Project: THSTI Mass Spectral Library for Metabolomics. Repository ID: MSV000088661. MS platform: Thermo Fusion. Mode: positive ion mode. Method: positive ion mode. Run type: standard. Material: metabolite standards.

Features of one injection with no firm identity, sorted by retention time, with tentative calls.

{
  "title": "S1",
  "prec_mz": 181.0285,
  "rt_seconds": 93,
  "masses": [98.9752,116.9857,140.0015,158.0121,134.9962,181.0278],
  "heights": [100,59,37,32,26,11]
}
Likely calcium adduct ion: CaC6H9N2O2+.

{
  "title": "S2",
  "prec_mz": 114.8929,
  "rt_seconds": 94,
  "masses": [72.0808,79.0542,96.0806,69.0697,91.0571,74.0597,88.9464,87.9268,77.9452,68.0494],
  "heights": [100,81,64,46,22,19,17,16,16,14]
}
Unassigned.

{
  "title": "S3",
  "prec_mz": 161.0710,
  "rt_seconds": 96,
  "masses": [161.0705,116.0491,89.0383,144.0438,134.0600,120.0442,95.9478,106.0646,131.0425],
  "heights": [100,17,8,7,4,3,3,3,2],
  "annotation": ["C9H9N2O+ precursor","C8H6N+ loss of CH3NO","C7H5+ loss of C2H4N2O","C9H6NO+ loss of NH3","C8H8NO+ loss of HCN","C7H6NO+ loss of C2H3N","","C7H8N+ loss of C2HNO",""]
}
[M+H]+ of C9H8N2O; best candidate, uncertain: 2-amino-1H-quinolin-4-one, Nc1cc(=O)c2ccccc2[nH]1. Likely class: Quinolines and derivatives.
Ranked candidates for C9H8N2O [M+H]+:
  2-amino-1H-quinolin-4-one, Nc1cc(=O)c2ccccc2[nH]1, p=0.67
  4-amino-1H-quinolin-2-one, Nc1cc(=O)[nH]c2ccccc12, p=0.06
  2-methylidene-1H-quinazolin-4-one, C=C1NC(=O)c2ccccc2N1, p=0.03
  none of these, p=0.24

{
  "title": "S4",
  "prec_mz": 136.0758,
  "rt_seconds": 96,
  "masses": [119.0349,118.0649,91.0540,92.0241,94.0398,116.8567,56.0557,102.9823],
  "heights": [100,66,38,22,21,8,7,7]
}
The ion is C8H10NO+. May be an in-source fragment.

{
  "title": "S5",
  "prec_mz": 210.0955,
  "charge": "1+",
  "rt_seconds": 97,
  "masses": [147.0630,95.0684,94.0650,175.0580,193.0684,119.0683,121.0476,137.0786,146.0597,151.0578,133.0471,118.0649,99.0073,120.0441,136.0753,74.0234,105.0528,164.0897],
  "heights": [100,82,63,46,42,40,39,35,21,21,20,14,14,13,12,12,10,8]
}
The ion is C10H13N2O3+. The selected precursor is its M+1 isotope peak.

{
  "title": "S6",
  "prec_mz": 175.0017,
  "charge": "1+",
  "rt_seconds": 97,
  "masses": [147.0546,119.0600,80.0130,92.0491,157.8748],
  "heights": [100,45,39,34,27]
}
The ion is C5H4KN4O+. This ion alone may not settle the call.

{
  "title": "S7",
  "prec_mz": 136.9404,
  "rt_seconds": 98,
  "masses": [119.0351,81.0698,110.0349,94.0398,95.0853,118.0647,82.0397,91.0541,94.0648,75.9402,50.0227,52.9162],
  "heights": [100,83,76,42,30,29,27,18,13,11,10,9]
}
No annotation.

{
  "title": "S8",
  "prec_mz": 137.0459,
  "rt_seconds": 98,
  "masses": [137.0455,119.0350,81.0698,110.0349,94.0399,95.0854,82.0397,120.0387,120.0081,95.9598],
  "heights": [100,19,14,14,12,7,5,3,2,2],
  "annotation": ["C5H5N4O+ precursor","C5H3N4+ loss of H2O","","C4H4N3O+ loss of HCN","C4H4N3+ loss of HNCO","","C3H4N3+ loss of C2HNO","","",""]
}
[M+H]+ of C5H4N4O; best candidate, uncertain: Hypoxanthine, Oc1ncnc2nc[nH]c12. Likely class: Imidazopyrimidines.
Ranked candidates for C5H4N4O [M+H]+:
  Hypoxanthine, Oc1ncnc2nc[nH]c12, p=0.67
  Allopurinol, Oc1ncnc2n[nH]cc12, p=0.07
  none of these, p=0.26

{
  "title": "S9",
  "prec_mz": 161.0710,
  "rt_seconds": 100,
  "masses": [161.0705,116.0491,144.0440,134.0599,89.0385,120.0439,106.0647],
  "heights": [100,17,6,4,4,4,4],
  "annotation": ["C9H9N2O+ precursor","C8H6N+ loss of CH3NO","C9H6NO+ loss of NH3","C8H8NO+ loss of HCN","C7H5+ loss of C2H4N2O","C7H6NO+ loss of C2H3N","C7H8N+ loss of C2HNO"]
}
[M+H]+ of C9H8N2O; best candidate, uncertain: 2-amino-1H-quinolin-4-one, Nc1cc(=O)c2ccccc2[nH]1. Likely class: Quinolines and derivatives.
Ranked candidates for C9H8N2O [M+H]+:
  2-amino-1H-quinolin-4-one, Nc1cc(=O)c2ccccc2[nH]1, p=0.68
  4-amino-1H-quinolin-2-one, Nc1cc(=O)[nH]c2ccccc12, p=0.06
  2-methylidene-1H-quinazolin-4-one, C=C1NC(=O)c2ccccc2N1, p=0.03
  none of these, p=0.23

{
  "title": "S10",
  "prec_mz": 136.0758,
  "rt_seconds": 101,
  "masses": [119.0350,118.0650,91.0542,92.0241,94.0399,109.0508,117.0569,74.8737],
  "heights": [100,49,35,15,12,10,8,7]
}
The ion is C8H10NO+. May be an in-source fragment.

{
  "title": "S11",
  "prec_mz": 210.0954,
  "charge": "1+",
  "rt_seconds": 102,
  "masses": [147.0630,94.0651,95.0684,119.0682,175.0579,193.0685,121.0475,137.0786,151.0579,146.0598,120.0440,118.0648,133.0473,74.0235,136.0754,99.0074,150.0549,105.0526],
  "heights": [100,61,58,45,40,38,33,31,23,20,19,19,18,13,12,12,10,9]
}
The ion is C10H13N2O3+. The selected precursor is its M+1 isotope peak.

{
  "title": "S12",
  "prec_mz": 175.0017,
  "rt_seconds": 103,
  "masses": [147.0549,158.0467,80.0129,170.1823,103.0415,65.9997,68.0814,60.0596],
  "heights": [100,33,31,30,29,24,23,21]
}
The ion is C5H4KN4O+. This ion alone may not settle the call.

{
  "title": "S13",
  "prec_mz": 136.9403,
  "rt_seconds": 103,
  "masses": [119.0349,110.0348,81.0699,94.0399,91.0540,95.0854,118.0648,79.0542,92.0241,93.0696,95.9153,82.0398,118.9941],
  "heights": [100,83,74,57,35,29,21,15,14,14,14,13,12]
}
Unassigned.

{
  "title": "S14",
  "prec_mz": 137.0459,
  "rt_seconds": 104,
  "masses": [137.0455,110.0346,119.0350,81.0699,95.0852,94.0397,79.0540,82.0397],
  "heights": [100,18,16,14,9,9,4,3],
  "annotation": ["C5H5N4O+ precursor","C4H4N3O+ loss of HCN","C5H3N4+ loss of H2O","","","C4H4N3+ loss of HNCO","","C3H4N3+ loss of C2HNO"]
}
[M+H]+ of C5H4N4O; best candidate, uncertain: Hypoxanthine, Oc1ncnc2nc[nH]c12. Likely class: Imidazopyrimidines.
Ranked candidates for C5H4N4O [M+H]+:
  Hypoxanthine, Oc1ncnc2nc[nH]c12, p=0.68
  Allopurinol, Oc1ncnc2n[nH]cc12, p=0.07
  none of these, p=0.25

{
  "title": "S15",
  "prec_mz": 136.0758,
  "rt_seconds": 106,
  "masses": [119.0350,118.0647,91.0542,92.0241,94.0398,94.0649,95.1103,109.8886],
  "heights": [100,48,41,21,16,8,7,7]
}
The ion is C8H10NO+. May be an in-source fragment.

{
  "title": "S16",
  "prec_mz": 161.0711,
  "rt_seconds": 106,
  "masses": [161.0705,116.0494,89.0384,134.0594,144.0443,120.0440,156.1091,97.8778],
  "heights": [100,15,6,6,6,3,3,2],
  "annotation": ["C9H9N2O+ precursor","C8H6N+ loss of CH3NO","C7H5+ loss of C2H4N2O","C8H8NO+ loss of HCN","C9H6NO+ loss of NH3","C7H6NO+ loss of C2H3N","",""]
}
[M+H]+ of C9H8N2O; best candidate, uncertain: 2-amino-1H-quinolin-4-one, Nc1cc(=O)c2ccccc2[nH]1. Likely class: Quinolines and derivatives.
Ranked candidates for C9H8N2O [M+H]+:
  2-amino-1H-quinolin-4-one, Nc1cc(=O)c2ccccc2[nH]1, p=0.67
  4-amino-1H-quinolin-2-one, Nc1cc(=O)[nH]c2ccccc12, p=0.06
  2-methylidene-1H-quinazolin-4-one, C=C1NC(=O)c2ccccc2N1, p=0.03
  none of these, p=0.24

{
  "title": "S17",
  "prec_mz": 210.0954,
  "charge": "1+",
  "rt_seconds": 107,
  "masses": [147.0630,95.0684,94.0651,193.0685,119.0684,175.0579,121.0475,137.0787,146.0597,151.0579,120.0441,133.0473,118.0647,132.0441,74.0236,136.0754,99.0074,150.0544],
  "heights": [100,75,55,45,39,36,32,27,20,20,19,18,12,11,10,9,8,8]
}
The ion is C10H13N2O3+. The selected precursor is its M+1 isotope peak.

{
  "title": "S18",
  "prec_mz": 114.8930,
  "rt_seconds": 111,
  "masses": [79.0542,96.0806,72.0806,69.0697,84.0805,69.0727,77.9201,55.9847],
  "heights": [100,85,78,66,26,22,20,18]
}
Not annotated.

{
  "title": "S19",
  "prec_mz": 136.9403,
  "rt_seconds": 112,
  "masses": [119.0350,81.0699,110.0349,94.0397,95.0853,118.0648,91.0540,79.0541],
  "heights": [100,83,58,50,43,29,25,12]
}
Unknown.

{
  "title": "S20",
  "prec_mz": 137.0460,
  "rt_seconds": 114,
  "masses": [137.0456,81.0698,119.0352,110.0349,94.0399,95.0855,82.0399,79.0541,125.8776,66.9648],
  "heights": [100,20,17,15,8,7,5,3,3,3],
  "annotation": ["C5H5N4O+ precursor","","C5H3N4+ loss of H2O","C4H4N3O+ loss of HCN","C4H4N3+ loss of HNCO","","C3H4N3+ loss of C2HNO","","",""]
}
[M+H]+ of C5H4N4O; best candidate, uncertain: Hypoxanthine, Oc1ncnc2nc[nH]c12. Likely class: Imidazopyrimidines.
Ranked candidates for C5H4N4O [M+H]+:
  Hypoxanthine, Oc1ncnc2nc[nH]c12, p=0.67
  Allopurinol, Oc1ncnc2n[nH]cc12, p=0.07
  none of these, p=0.26

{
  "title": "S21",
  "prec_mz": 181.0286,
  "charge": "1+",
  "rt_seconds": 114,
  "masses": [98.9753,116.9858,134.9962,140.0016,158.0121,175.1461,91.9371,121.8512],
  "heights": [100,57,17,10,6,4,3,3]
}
Likely calcium adduct ion: CaC6H9N2O2+.

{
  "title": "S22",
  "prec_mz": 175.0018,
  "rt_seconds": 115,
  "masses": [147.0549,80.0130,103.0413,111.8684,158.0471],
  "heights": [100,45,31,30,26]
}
The ion is C5H4KN4O+. This ion alone may not settle the call.

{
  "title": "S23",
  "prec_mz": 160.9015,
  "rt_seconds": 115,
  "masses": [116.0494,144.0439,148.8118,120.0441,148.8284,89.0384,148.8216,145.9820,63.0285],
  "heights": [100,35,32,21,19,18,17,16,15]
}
Unknown.

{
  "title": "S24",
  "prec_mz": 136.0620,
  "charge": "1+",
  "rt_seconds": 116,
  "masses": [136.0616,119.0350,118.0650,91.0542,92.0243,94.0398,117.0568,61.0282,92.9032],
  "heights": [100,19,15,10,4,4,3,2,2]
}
The ion is C5H6N5+.

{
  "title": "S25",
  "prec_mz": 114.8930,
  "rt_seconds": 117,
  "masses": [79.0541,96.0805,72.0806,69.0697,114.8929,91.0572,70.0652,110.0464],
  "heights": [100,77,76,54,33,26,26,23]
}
Unknown.
